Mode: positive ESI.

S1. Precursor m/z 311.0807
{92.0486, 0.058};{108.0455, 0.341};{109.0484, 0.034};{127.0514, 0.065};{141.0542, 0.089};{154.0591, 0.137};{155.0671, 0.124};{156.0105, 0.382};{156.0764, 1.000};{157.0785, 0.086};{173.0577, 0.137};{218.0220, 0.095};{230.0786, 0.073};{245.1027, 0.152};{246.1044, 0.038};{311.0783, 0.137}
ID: [M+H]+ of C12H14N4O4S, probably Sulfadimethoxine, COc1cc(NS(=O)(=O)c2ccc(N)cc2)nc(OC)n1. Class: Benzene and substituted derivatives. RT 5.3 min.
Candidates for C12H14N4O4S [M+H]+, with the chance of each: Sulfadimethoxine, COc1cc(NS(=O)(=O)c2ccc(N)cc2)nc(OC)n1 (0.78); sulphamoprine, COc1cc(OC)nc(NS(=O)(=O)c2ccc(N)cc2)n1 (0.09); Sulfadoxine, COc1ncnc(NS(=O)(=O)c2ccc(N)cc2)c1OC (0.05); none of these (0.08)
Peak assignments: 311.0783: C12H15N4O4S+ (precursor); 245.1027: C12H13N4O2+ loss of H2O2S; 156.0764: C6H10N3O2+; 156.0105: C6H6NO2S+; 154.0591: C6H8N3O2+; 141.0542: C7H9O3+; 127.0514: C5H7N2O2+; 108.0455: C6H6NO+; 92.0486: C6H6N+

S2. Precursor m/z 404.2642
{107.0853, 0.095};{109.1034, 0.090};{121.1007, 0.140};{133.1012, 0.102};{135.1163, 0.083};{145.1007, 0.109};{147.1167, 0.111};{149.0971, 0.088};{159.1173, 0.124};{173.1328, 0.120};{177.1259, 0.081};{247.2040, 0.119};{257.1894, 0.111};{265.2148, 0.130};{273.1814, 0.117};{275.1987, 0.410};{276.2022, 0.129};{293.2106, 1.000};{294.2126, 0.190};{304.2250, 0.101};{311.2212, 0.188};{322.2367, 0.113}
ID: Ion C20H38NO7+, likely [M+H]+ of C20H37NO7; structure open. RT 5.4 min.
Candidates for C20H37NO7 [M+H]+, with the chance of each: O=C(O)CCCCCCCC(O)C(O)CCCCCCCC(=O)NCC(=O)O (in silico) (0.19); none of these (0.81)
Peak assignments: 322.2367: C19H32NO3+ loss of CH6O4; 311.2212: C18H31O4+ loss of C2H7NO3; 304.2250: C19H30NO2+; 293.2106: C18H29O3+; 275.1987: C18H27O2+; 273.1814: C18H25O2+; 265.2148: C17H29O2+; 257.1894: C18H25O+; 247.2040: C17H27O+; 177.1259: C12H17O+; 173.1328: C13H17+; 159.1173: C12H15+; 149.0971: C10H13O+; 147.1167: C11H15+; 145.1007: C11H13+; 135.1163: C10H15+; 133.1012: C10H13+; 121.1007: C9H13+; 107.0853: C8H11+

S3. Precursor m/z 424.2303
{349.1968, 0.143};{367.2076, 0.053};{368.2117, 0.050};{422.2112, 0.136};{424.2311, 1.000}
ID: Ion C20H35NNaO7+, likely [M+Na]+ of C20H35NO7; structure open. Another ion of the same compound would help confirm this. RT 5.5 min.
Peak assignments: 424.2311: C20H35NNaO7+ (precursor); 349.1968: C18H30NaO5+ loss of C2H5NO2

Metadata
Organism listed for the study: Homo sapiens
Instrument: maXis
Study: Mattress Dust
